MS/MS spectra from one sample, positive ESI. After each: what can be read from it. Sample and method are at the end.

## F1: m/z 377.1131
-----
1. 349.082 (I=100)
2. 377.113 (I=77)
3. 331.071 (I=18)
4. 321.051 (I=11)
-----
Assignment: Losses from the precursor: C2H4 to 349.082, C2H6O to 331.071, C4H8 to 321.051. Formula candidates: C21H17N2O5+ (score 0.53, explains 93%). If right, neutral C21H16N2O5, [M+H]+. Assuming C21H17N2O5+: fragments: 349.082 C19H13N2O5+, 331.071 C19H11N2O4+, 321.051 C17H9N2O5+. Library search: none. RT 4552 s.

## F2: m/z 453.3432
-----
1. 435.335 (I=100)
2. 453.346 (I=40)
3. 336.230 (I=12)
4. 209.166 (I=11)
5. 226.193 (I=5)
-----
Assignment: Tentatively O=C1CCCCC(=O)NCCCCCCNC(=O)CCCCC(=O)NCCCCCCN1 (C24H44N4O4, [M+H]+). Class: Lactams. RT 4556 s.
Structure candidates for C24H44N4O4 [M+H]+, most likely first: O=C1CCCCC(=O)NCCCCCCNC(=O)CCCCC(=O)NCCCCCCN1 (0.64); O=C1CCCCCNC(=O)CCCCCNC(=O)CCCCCNC(=O)CCCCCN1 (0.08); none of these (0.28)
Peak assignments: 209.166: C12H21N2O+; 435.335: C24H43N4O3+; 453.346: C24H45N4O4+ precursor

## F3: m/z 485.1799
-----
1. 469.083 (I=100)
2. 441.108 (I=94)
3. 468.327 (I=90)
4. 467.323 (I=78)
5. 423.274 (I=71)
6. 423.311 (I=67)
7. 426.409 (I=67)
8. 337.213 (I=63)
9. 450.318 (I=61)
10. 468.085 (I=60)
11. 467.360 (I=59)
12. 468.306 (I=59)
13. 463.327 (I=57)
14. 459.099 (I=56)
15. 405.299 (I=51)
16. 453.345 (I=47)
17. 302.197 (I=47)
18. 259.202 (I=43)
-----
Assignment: No formula scored well. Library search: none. RT 4572 s.

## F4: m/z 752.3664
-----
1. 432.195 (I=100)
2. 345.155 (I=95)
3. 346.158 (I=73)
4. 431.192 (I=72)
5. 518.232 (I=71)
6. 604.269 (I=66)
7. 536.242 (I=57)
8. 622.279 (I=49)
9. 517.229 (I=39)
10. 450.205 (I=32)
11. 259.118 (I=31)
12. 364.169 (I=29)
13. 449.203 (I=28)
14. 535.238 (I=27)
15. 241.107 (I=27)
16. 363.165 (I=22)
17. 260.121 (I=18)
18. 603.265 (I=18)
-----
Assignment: Ion formula C34H58NO17+; adduct and structure open. Class: Carboxylic acids and derivatives. RT 4573 s.
Peak assignments: 241.107: C12H17O5+; 259.118: C12H19O6+; 260.121: C19H16O+•; 345.155: C16H25O8+; 346.158: C26H20N+; 363.165: C16H27O9+; 364.169: C26H22NO+; 431.192: C20H31O10+; 449.203: C20H33O11+; 517.229: C24H37O12+; 535.238: C24H39O13+; 603.265: C28H43O14+; 604.269: C28H44O14+•; 622.279: C28H46O15+•

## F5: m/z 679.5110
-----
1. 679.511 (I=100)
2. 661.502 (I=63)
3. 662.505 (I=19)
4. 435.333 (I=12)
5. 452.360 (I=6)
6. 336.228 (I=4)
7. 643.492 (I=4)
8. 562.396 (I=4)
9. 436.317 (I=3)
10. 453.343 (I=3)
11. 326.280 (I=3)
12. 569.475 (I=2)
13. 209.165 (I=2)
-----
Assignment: Tentatively O=C1CCCCC(=O)NCCCCCCNC(=O)CCCCC(=O)NCCCCCCNC(=O)CCCCC(=O)NCCCCCCN1 (C36H66N6O6, [M+H]+). RT 4586 s.
Structure candidates for C36H66N6O6 [M+H]+, most likely first: O=C1CCCCC(=O)NCCCCCCNC(=O)CCCCC(=O)NCCCCCCNC(=O)CCCCC(=O)NCCCCCCN1 (0.63); none of these (0.37)
Peak assignments: 326.280: C18H36N3O2+; 336.228: C18H30N3O3+; 435.333: C24H43N4O3+; 436.317: C24H42N3O4+; 452.360: C24H46N5O3+; 453.343: C24H45N4O4+; 562.396: C30H52N5O5+; 643.492: C36H63N6O4+; 661.502: C36H65N6O5+; 679.511: C36H67N6O6+ precursor

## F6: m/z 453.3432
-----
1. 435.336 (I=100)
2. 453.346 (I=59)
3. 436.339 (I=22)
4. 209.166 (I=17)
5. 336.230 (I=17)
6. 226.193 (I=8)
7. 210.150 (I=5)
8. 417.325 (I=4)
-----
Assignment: Tentatively O=C1CCCCC(=O)NCCCCCCNC(=O)CCCCC(=O)NCCCCCCN1 (C24H44N4O4, [M+H]+). Class: Lactams. RT 4591 s.
Structure candidates for C24H44N4O4 [M+H]+, most likely first: O=C1CCCCC(=O)NCCCCCCNC(=O)CCCCC(=O)NCCCCCCN1 (0.65); O=C1CCCCCNC(=O)CCCCCNC(=O)CCCCCNC(=O)CCCCCN1 (0.08); none of these (0.27)
Peak assignments: 209.166: C12H21N2O+; 210.150: C12H20NO2+; 435.336: C24H43N4O3+; 453.346: C24H45N4O4+ precursor

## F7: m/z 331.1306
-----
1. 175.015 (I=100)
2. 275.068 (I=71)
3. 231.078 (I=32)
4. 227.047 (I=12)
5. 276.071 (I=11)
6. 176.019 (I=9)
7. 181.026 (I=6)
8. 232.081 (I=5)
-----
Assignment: Best ion formula, uncertain: C15H24O6P+. RT 4601 s.
Structure candidates for C15H23O6P [M+H]+, most likely first: CCCCOP(=O)(OCC1(CO)COC1)Oc1ccccc1 (in silico) (0.15); none of these (0.85)
Peak assignments: 175.015: C6H8O4P+; 181.026: C5H10O5P+; 227.047: C10H12O4P+; 231.078: C10H16O4P+; 275.068: C11H16O6P+

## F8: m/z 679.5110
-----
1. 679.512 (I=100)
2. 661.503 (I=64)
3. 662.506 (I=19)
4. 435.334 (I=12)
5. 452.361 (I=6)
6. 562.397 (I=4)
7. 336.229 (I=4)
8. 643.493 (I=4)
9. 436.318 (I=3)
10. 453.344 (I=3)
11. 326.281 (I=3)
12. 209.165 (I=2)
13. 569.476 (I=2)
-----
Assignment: Tentatively O=C1CCCCC(=O)NCCCCCCNC(=O)CCCCC(=O)NCCCCCCNC(=O)CCCCC(=O)NCCCCCCN1 (C36H66N6O6, [M+H]+). RT 4620 s.
Structure candidates for C36H66N6O6 [M+H]+, most likely first: O=C1CCCCC(=O)NCCCCCCNC(=O)CCCCC(=O)NCCCCCCNC(=O)CCCCC(=O)NCCCCCCN1 (0.63); none of these (0.37)
Peak assignments: 326.281: C18H36N3O2+; 336.229: C18H30N3O3+; 435.334: C24H43N4O3+; 436.318: C24H42N3O4+; 452.361: C24H46N5O3+; 453.344: C24H45N4O4+; 562.397: C30H52N5O5+; 643.493: C36H63N6O4+; 661.503: C36H65N6O5+; 679.512: C36H67N6O6+ precursor

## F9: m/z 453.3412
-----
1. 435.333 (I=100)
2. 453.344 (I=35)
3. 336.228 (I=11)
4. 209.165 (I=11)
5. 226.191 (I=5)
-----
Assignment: Tentatively O=C1CCCCC(=O)NCCCCCCNC(=O)CCCCC(=O)NCCCCCCN1 (C24H44N4O4, [M+H]+). Class: Lactams. RT 4623 s.
Structure candidates for C24H44N4O4 [M+H]+, most likely first: O=C1CCCCC(=O)NCCCCCCNC(=O)CCCCC(=O)NCCCCCCN1 (0.64); O=C1CCCCCNC(=O)CCCCCNC(=O)CCCCCNC(=O)CCCCCN1 (0.08); none of these (0.28)
Peak assignments: 209.165: C12H21N2O+; 226.191: C12H24N3O+; 336.228: C18H30N3O3+; 435.333: C24H43N4O3+; 453.344: C24H45N4O4+ precursor

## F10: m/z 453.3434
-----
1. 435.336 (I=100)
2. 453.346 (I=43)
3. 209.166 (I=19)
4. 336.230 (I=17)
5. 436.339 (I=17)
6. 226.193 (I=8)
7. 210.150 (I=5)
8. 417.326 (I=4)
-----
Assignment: Tentatively O=C1CCCCC(=O)NCCCCCCNC(=O)CCCCC(=O)NCCCCCCN1 (C24H44N4O4, [M+H]+). Class: Lactams. RT 4627 s.
Structure candidates for C24H44N4O4 [M+H]+, most likely first: O=C1CCCCC(=O)NCCCCCCNC(=O)CCCCC(=O)NCCCCCCN1 (0.65); O=C1CCCCCNC(=O)CCCCCNC(=O)CCCCCNC(=O)CCCCCN1 (0.08); none of these (0.27)
Peak assignments: 209.166: C12H21N2O+; 210.150: C12H20NO2+; 435.336: C24H43N4O3+; 453.346: C24H45N4O4+ precursor

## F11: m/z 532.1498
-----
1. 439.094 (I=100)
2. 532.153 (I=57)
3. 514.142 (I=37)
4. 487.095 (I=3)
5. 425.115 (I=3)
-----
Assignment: Likely formula C31H21N3O6 ([M+H]+, ion C31H22N3O6+). RT 4652 s.
Structure candidates for C31H21N3O6 [M+H]+, most likely first: O=C(O)c1ccccc1C(=O)c1ccc(O)c(N=Nc2c(O)c(C(=O)Nc3ccccc3)cc3ccccc23)c1 (0.28); none of these (0.72)
Peak assignments: 514.142: C31H20N3O5+; 532.153: C31H22N3O6+ precursor

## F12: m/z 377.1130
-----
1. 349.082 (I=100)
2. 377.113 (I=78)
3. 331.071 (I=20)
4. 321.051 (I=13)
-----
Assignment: Losses from the precursor: C2H4 to 349.082, C2H6O to 331.071, C4H8 to 321.051. Formula candidates: C21H17N2O5+ (score 0.47, explains 100%). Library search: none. RT 4653 s.

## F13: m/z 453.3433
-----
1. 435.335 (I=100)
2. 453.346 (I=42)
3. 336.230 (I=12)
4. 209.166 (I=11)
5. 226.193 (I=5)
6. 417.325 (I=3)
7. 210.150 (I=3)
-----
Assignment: Tentatively O=C1CCCCC(=O)NCCCCCCNC(=O)CCCCC(=O)NCCCCCCN1 (C24H44N4O4, [M+H]+). Class: Lactams. RT 4657 s.
Structure candidates for C24H44N4O4 [M+H]+, most likely first: O=C1CCCCC(=O)NCCCCCCNC(=O)CCCCC(=O)NCCCCCCN1 (0.64); O=C1CCCCCNC(=O)CCCCCNC(=O)CCCCCNC(=O)CCCCCN1 (0.08); none of these (0.28)
Peak assignments: 209.166: C12H21N2O+; 435.335: C24H43N4O3+; 453.346: C24H45N4O4+ precursor

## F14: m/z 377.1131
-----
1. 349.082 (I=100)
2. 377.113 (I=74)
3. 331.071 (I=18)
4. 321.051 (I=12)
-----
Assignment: Losses from the precursor: C2H4 to 349.082, C2H6O to 331.071, C4H8 to 321.051. Formula candidates: C21H17N2O5+ (score 0.44, explains 100%). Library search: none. RT 4686 s.

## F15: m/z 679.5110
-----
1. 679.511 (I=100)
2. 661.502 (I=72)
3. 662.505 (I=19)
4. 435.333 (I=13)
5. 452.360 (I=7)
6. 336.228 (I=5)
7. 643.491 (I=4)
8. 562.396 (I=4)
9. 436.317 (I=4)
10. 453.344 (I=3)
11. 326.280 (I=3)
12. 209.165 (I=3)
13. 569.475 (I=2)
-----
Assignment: Tentatively O=C1CCCCC(=O)NCCCCCCNC(=O)CCCCC(=O)NCCCCCCNC(=O)CCCCC(=O)NCCCCCCN1 (C36H66N6O6, [M+H]+). RT 4692 s.
Structure candidates for C36H66N6O6 [M+H]+, most likely first: O=C1CCCCC(=O)NCCCCCCNC(=O)CCCCC(=O)NCCCCCCNC(=O)CCCCC(=O)NCCCCCCN1 (0.64); none of these (0.36)
Peak assignments: 326.280: C18H36N3O2+; 336.228: C18H30N3O3+; 435.333: C24H43N4O3+; 436.317: C24H42N3O4+; 452.360: C24H46N5O3+; 453.344: C24H45N4O4+; 562.396: C30H52N5O5+; 643.491: C36H63N6O4+; 661.502: C36H65N6O5+; 679.511: C36H67N6O6+ precursor

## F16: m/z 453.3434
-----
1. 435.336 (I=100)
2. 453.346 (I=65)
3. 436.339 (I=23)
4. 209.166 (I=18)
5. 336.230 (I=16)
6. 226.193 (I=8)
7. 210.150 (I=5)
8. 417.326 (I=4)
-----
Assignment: Tentatively O=C1CCCCC(=O)NCCCCCCNC(=O)CCCCC(=O)NCCCCCCN1 (C24H44N4O4, [M+H]+). Class: Lactams. RT 4695 s.
Structure candidates for C24H44N4O4 [M+H]+, most likely first: O=C1CCCCC(=O)NCCCCCCNC(=O)CCCCC(=O)NCCCCCCN1 (0.65); O=C1CCCCCNC(=O)CCCCCNC(=O)CCCCCNC(=O)CCCCCN1 (0.08); none of these (0.27)
Peak assignments: 209.166: C12H21N2O+; 210.150: C12H20NO2+; 435.336: C24H43N4O3+; 453.346: C24H45N4O4+ precursor

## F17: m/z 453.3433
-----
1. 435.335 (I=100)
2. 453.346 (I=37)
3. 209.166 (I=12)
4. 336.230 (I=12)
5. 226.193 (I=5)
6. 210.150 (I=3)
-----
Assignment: Tentatively O=C1CCCCC(=O)NCCCCCCNC(=O)CCCCC(=O)NCCCCCCN1 (C24H44N4O4, [M+H]+). Class: Lactams. RT 4726 s.
Structure candidates for C24H44N4O4 [M+H]+, most likely first: O=C1CCCCC(=O)NCCCCCCNC(=O)CCCCC(=O)NCCCCCCN1 (0.64); O=C1CCCCCNC(=O)CCCCCNC(=O)CCCCCNC(=O)CCCCCN1 (0.08); none of these (0.28)
Peak assignments: 209.166: C12H21N2O+; 435.335: C24H43N4O3+; 453.346: C24H45N4O4+ precursor

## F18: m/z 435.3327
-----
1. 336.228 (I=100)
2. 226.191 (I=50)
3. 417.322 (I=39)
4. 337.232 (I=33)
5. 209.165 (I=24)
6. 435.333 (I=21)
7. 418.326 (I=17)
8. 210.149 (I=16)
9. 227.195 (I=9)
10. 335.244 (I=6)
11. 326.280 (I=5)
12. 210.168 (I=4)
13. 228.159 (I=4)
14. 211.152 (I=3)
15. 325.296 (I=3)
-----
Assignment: Best ion formula, uncertain: C24H43N4O3+. This ion alone may not settle the call. RT 4741 s.
Peak assignments: 209.165: C12H21N2O+; 210.149: C12H20NO2+; 226.191: C12H24N3O+; 228.159: C12H22NO3+; 326.280: C18H36N3O2+; 335.244: C18H31N4O2+; 336.228: C18H30N3O3+; 417.322: C24H41N4O2+; 435.333: C24H43N4O3+ precursor

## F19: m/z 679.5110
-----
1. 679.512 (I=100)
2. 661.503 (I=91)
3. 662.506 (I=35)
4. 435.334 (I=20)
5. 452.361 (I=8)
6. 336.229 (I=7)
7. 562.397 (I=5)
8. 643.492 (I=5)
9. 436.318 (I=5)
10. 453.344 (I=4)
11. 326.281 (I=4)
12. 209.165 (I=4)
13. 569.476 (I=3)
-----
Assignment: Tentatively O=C1CCCCC(=O)NCCCCCCNC(=O)CCCCC(=O)NCCCCCCNC(=O)CCCCC(=O)NCCCCCCN1 (C36H66N6O6, [M+H]+). RT 4746 s.
Structure candidates for C36H66N6O6 [M+H]+, most likely first: O=C1CCCCC(=O)NCCCCCCNC(=O)CCCCC(=O)NCCCCCCNC(=O)CCCCC(=O)NCCCCCCN1 (0.63); none of these (0.37)
Peak assignments: 209.165: C12H21N2O+; 326.281: C18H36N3O2+; 336.229: C18H30N3O3+; 435.334: C24H43N4O3+; 436.318: C24H42N3O4+; 452.361: C24H46N5O3+; 453.344: C24H45N4O4+; 562.397: C30H52N5O5+; 643.492: C36H63N6O4+; 661.503: C36H65N6O5+; 679.512: C36H67N6O6+ precursor

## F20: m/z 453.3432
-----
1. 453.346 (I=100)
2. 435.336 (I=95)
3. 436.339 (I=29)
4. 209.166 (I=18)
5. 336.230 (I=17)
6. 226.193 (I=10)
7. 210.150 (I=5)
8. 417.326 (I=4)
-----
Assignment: Tentatively O=C1CCCCC(=O)NCCCCCCNC(=O)CCCCC(=O)NCCCCCCN1 (C24H44N4O4, [M+H]+). Class: Lactams. RT 4762 s.
Structure candidates for C24H44N4O4 [M+H]+, most likely first: O=C1CCCCC(=O)NCCCCCCNC(=O)CCCCC(=O)NCCCCCCN1 (0.65); O=C1CCCCCNC(=O)CCCCCNC(=O)CCCCCNC(=O)CCCCCN1 (0.08); none of these (0.27)
Peak assignments: 209.166: C12H21N2O+; 210.150: C12H20NO2+; 435.336: C24H43N4O3+; 453.346: C24H45N4O4+ precursor

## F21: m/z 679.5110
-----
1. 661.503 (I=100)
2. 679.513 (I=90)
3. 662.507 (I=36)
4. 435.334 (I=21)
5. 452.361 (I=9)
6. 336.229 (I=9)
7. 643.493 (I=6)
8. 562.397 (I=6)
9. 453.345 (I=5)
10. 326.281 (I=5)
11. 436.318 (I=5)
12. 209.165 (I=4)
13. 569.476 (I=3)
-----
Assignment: Tentatively O=C1CCCCC(=O)NCCCCCCNC(=O)CCCCC(=O)NCCCCCCNC(=O)CCCCC(=O)NCCCCCCN1 (C36H66N6O6, [M+H]+). RT 4794 s.
Structure candidates for C36H66N6O6 [M+H]+, most likely first: O=C1CCCCC(=O)NCCCCCCNC(=O)CCCCC(=O)NCCCCCCNC(=O)CCCCC(=O)NCCCCCCN1 (0.63); none of these (0.37)
Peak assignments: 209.165: C12H21N2O+; 326.281: C18H36N3O2+; 336.229: C18H30N3O3+; 435.334: C24H43N4O3+; 436.318: C24H42N3O4+; 452.361: C24H46N5O3+; 453.345: C24H45N4O4+; 562.397: C30H52N5O5+; 643.493: C36H63N6O4+; 661.503: C36H65N6O5+; 679.513: C36H67N6O6+ precursor

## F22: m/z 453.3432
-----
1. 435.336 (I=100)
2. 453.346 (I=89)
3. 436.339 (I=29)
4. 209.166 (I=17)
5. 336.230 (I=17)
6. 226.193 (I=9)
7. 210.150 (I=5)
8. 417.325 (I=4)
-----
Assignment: Tentatively O=C1CCCCC(=O)NCCCCCCNC(=O)CCCCC(=O)NCCCCCCN1 (C24H44N4O4, [M+H]+). Class: Lactams. RT 4798 s.
Structure candidates for C24H44N4O4 [M+H]+, most likely first: O=C1CCCCC(=O)NCCCCCCNC(=O)CCCCC(=O)NCCCCCCN1 (0.65); O=C1CCCCCNC(=O)CCCCCNC(=O)CCCCCNC(=O)CCCCCN1 (0.08); none of these (0.27)
Peak assignments: 209.166: C12H21N2O+; 210.150: C12H20NO2+; 435.336: C24H43N4O3+; 453.346: C24H45N4O4+ precursor

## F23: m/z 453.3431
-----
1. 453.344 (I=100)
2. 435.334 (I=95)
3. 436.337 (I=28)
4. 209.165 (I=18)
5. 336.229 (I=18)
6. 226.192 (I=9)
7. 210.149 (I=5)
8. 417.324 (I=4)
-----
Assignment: Tentatively O=C1CCCCC(=O)NCCCCCCNC(=O)CCCCC(=O)NCCCCCCN1 (C24H44N4O4, [M+H]+). Class: Lactams. RT 4834 s.
Structure candidates for C24H44N4O4 [M+H]+, most likely first: O=C1CCCCC(=O)NCCCCCCNC(=O)CCCCC(=O)NCCCCCCN1 (0.65); O=C1CCCCCNC(=O)CCCCCNC(=O)CCCCCNC(=O)CCCCCN1 (0.08); none of these (0.27)
Peak assignments: 209.165: C12H21N2O+; 210.149: C12H20NO2+; 226.192: C12H24N3O+; 336.229: C18H30N3O3+; 417.324: C24H41N4O2+; 435.334: C24H43N4O3+; 453.344: C24H45N4O4+ precursor

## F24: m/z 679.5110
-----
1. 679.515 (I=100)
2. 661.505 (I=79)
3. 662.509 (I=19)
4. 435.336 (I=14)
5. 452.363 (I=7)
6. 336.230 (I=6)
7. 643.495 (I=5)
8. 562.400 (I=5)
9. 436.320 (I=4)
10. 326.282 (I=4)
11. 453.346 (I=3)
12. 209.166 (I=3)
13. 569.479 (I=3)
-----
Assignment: Tentatively O=C1CCCCC(=O)NCCCCCCNC(=O)CCCCC(=O)NCCCCCCNC(=O)CCCCC(=O)NCCCCCCN1 (C36H66N6O6, [M+H]+). RT 4837 s.
Structure candidates for C36H66N6O6 [M+H]+, most likely first: O=C1CCCCC(=O)NCCCCCCNC(=O)CCCCC(=O)NCCCCCCNC(=O)CCCCC(=O)NCCCCCCN1 (0.64); none of these (0.36)
Peak assignments: 435.336: C24H43N4O3+; 436.320: C24H42N3O4+; 452.363: C24H46N5O3+; 453.346: C24H45N4O4+; 643.495: C36H63N6O4+; 661.505: C36H65N6O5+; 679.515: C36H67N6O6+ precursor

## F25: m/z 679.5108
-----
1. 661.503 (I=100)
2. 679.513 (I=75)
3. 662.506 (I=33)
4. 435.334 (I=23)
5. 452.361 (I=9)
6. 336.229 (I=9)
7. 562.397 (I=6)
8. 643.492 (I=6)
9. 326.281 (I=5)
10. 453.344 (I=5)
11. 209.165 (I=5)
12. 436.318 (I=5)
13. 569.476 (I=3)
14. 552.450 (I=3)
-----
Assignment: Tentatively O=C1CCCCC(=O)NCCCCCCNC(=O)CCCCC(=O)NCCCCCCNC(=O)CCCCC(=O)NCCCCCCN1 (C36H66N6O6, [M+H]+). RT 4857 s.
Structure candidates for C36H66N6O6 [M+H]+, most likely first: O=C1CCCCC(=O)NCCCCCCNC(=O)CCCCC(=O)NCCCCCCNC(=O)CCCCC(=O)NCCCCCCN1 (0.63); none of these (0.37)
Peak assignments: 209.165: C12H21N2O+; 326.281: C18H36N3O2+; 336.229: C18H30N3O3+; 435.334: C24H43N4O3+; 436.318: C24H42N3O4+; 452.361: C24H46N5O3+; 453.344: C24H45N4O4+; 562.397: C30H52N5O5+; 643.492: C36H63N6O4+; 661.503: C36H65N6O5+; 679.513: C36H67N6O6+ precursor

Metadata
Source given for the study: environmental samples
Mass spectrometer: LTQ Orbitrap Velos Pro
Preparation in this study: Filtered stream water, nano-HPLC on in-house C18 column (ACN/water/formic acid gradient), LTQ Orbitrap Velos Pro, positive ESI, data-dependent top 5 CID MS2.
Sample metadata: treatment: DBNPA biocide; setting: Alex Branch stream; time: day 0; material: stream water; health: hydraulic fracturing impacted; microcosm type: biotic
Title: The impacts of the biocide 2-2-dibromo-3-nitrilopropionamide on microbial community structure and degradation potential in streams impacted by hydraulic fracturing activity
